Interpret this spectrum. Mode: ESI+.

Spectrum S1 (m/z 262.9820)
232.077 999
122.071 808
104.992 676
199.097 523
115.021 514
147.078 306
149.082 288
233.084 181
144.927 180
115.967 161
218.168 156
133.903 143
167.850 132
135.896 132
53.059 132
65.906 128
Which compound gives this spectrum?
No formula scored well. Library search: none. tR 5.6 min.

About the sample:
MS platform: Thermo Fusion
Sample metadata: material: metabolite standards; run type: standard; method: positive ion mode
Dataset: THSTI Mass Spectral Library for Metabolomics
